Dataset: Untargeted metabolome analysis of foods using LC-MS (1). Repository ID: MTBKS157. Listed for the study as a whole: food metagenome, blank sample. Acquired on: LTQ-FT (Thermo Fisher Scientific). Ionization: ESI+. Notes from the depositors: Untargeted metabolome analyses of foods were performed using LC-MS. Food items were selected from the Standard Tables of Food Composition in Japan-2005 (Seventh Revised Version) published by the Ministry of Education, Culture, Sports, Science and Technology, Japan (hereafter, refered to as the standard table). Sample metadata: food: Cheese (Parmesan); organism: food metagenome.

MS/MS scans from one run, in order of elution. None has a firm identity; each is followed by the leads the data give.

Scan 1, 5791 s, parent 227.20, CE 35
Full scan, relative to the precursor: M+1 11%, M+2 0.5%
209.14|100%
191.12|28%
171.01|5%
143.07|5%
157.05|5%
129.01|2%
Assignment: Best ion formula, uncertain: C14H27O2+. This spectrum alone may not be enough to confirm it.

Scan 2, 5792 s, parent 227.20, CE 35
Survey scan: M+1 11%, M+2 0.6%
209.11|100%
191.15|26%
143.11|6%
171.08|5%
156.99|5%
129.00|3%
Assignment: Best ion formula, uncertain: C14H27O2+. This spectrum alone may not be enough to confirm it.

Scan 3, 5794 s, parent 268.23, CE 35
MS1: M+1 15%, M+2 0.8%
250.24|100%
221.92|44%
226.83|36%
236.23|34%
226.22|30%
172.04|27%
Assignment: Best ion formula, uncertain: C16H30NO2+. This spectrum alone may not be enough to confirm it.

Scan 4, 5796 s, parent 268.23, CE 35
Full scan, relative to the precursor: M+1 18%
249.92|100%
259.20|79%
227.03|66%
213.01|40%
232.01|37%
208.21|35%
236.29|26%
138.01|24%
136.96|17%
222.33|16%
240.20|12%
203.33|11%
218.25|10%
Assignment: Best ion formula, uncertain: C16H30NO2+. This spectrum alone may not be enough to confirm it.

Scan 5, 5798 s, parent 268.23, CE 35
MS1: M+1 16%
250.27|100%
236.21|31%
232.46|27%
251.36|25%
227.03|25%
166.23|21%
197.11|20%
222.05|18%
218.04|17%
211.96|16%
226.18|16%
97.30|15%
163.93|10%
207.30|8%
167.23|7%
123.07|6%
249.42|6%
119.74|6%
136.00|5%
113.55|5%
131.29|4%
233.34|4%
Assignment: Best ion formula, uncertain: C16H30NO2+. This spectrum alone may not be enough to confirm it.

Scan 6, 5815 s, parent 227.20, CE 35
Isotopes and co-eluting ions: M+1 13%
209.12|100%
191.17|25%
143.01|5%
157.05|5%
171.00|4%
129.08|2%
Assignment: Best ion formula, uncertain: C14H27O2+. This spectrum alone may not be enough to confirm it.

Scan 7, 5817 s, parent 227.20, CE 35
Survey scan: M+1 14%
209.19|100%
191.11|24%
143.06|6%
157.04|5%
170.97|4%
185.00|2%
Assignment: Best ion formula, uncertain: C14H27O2+. This spectrum alone may not be enough to confirm it.

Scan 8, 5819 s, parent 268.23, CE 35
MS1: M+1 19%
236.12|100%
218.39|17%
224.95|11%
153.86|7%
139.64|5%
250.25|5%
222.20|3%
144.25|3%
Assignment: Best ion formula, uncertain: C16H30NO2+. This spectrum alone may not be enough to confirm it.
